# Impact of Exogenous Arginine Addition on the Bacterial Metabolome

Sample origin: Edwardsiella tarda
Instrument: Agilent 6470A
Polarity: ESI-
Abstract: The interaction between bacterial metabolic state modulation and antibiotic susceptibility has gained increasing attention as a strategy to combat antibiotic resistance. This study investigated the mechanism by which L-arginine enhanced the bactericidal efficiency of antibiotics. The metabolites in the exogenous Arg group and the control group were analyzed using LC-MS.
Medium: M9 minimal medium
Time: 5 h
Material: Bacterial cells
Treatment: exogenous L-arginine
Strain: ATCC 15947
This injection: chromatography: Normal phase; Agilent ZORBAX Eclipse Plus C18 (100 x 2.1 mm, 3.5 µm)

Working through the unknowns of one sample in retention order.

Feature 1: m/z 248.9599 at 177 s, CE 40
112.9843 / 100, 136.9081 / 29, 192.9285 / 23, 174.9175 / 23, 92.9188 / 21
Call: Likely inorganic or metal-containing ion.

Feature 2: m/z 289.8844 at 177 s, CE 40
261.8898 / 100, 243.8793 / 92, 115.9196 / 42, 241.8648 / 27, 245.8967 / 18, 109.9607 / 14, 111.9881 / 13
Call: Likely inorganic or metal-containing ion.

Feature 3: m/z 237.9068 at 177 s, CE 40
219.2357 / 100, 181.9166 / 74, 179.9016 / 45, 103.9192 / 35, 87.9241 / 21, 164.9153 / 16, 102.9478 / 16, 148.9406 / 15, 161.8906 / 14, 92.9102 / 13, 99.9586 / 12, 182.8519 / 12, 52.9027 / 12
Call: Likely inorganic or metal-containing ion. The spectrum may be mixed.

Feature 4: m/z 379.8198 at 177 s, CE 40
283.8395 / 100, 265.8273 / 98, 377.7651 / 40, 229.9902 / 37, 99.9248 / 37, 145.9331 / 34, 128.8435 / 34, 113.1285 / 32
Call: Likely inorganic or metal-containing ion.

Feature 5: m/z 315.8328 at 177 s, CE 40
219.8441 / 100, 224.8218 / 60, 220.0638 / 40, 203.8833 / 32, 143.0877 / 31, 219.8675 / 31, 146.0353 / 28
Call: Likely inorganic or metal-containing ion.

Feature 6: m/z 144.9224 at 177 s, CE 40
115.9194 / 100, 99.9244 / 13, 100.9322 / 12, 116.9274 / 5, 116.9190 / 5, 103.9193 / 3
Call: Reads as iron adduct ion (FeC2HO4-).

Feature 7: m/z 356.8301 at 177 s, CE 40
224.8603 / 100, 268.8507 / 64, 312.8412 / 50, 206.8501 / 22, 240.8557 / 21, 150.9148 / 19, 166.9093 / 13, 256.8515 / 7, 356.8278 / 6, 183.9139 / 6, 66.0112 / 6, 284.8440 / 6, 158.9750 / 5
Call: Likely inorganic or metal-containing ion.

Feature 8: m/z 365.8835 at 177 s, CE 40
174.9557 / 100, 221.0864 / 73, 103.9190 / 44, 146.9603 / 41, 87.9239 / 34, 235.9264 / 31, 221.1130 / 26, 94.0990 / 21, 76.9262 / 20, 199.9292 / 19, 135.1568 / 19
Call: Likely inorganic or metal-containing ion.

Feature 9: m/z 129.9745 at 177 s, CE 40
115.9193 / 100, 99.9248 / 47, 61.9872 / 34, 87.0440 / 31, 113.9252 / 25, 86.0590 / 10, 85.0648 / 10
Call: Likely inorganic or metal-containing ion. The spectrum may be mixed.

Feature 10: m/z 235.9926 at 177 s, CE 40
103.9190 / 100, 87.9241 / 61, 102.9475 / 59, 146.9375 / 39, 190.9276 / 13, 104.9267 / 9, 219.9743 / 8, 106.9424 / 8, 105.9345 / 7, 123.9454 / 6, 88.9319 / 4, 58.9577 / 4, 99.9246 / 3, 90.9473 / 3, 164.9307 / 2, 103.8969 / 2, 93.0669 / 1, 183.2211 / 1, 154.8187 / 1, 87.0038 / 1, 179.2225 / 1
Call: Likely inorganic or metal-containing ion. The spectrum may be mixed.

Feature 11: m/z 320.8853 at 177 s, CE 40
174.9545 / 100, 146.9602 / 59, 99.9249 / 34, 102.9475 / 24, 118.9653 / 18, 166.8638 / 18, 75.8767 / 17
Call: Likely inorganic or metal-containing ion.

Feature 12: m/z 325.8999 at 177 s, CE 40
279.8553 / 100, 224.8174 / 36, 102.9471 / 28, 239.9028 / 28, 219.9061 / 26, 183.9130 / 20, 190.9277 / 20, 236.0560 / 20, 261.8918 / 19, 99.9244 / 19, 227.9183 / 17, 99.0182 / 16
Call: Likely inorganic or metal-containing ion. The spectrum may be mixed.

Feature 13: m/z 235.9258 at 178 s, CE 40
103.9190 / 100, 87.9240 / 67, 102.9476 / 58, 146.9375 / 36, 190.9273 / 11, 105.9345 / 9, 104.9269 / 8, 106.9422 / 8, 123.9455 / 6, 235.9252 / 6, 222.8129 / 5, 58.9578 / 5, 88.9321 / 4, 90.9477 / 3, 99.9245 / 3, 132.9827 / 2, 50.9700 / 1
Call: Likely inorganic or metal-containing ion.

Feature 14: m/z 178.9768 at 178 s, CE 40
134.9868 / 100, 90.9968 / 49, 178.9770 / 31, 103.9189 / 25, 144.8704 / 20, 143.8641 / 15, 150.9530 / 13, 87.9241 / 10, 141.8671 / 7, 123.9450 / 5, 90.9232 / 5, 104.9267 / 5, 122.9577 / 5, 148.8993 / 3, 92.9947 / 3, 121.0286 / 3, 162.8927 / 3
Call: Likely inorganic or metal-containing ion.

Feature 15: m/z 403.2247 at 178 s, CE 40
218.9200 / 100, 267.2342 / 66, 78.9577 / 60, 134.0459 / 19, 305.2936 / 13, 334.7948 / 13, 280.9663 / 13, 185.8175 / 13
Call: Best ion formula, uncertain: C20H36O6P-. This scan alone may not settle the call. Some main peaks are unassigned, so the spectrum may be mixed. The spectrum may be mixed.
